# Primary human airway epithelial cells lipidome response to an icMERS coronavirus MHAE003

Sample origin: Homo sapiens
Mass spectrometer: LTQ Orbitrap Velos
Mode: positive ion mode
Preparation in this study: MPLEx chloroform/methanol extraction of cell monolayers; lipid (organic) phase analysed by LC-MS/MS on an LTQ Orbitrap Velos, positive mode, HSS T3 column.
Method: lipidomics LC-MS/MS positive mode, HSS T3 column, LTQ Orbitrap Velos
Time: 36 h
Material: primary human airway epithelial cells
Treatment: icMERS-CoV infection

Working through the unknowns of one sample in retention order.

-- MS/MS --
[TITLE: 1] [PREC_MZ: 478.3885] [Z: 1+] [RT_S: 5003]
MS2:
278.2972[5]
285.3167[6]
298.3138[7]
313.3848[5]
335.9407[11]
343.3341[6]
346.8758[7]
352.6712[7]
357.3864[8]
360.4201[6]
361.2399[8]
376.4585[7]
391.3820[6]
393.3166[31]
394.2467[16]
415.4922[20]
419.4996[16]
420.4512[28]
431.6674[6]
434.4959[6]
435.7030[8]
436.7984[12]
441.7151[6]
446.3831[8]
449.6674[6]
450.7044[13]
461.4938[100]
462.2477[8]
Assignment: Tentative composition C29H52NO4+.

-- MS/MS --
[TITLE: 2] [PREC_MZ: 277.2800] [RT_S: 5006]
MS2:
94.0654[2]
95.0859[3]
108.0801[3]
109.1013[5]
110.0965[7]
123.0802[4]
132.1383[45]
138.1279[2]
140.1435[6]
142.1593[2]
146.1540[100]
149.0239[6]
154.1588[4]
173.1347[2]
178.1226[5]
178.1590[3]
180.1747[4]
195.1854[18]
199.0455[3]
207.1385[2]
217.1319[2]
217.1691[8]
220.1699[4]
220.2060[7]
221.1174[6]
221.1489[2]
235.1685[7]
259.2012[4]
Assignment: Not annotated.

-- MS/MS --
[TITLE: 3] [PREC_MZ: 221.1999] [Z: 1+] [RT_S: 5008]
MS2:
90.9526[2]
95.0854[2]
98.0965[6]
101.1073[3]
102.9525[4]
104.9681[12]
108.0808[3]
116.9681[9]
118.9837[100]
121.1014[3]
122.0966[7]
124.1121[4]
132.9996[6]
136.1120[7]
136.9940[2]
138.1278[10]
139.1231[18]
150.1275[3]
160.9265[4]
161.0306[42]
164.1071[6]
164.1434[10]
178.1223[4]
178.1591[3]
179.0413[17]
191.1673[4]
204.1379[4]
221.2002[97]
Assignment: Small ions: 164.1434 C11H18N+, 139.1231 C8H15N2+, 138.1278 C9H16N+, 136.1120 C9H14N+, 122.0966 C8H12N+, 98.0965 C6H12N+.

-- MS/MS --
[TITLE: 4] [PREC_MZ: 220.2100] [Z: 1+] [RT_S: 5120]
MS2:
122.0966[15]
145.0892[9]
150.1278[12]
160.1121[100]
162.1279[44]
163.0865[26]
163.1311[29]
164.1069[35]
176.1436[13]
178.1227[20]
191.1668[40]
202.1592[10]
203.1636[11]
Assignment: No confident match or formula.

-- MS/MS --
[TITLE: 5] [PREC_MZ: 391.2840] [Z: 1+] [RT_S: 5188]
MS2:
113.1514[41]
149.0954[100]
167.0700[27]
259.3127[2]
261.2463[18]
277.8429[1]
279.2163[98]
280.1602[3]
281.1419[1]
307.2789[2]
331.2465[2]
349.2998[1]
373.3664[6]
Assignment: Tentative composition C24H39O4+. Much of the strong signal is not assigned to this ion.

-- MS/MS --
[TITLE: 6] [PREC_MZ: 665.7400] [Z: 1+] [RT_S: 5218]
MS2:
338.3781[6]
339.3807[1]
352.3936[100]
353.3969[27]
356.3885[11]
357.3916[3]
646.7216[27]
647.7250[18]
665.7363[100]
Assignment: Likely inorganic or metal-containing ion. A better scan would help confirm this. (p = 0.53)

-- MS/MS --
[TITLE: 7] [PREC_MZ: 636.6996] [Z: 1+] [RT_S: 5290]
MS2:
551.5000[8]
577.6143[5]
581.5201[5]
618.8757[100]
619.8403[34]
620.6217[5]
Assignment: Tentative composition C43H90NO+. A better scan would help confirm this.

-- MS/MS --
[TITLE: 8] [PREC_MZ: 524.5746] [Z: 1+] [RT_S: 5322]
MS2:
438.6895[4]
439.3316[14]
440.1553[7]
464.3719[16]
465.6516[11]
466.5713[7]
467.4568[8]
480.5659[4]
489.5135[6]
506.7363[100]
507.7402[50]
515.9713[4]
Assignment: Tentative composition C35H74NO+. A better scan would help confirm this.
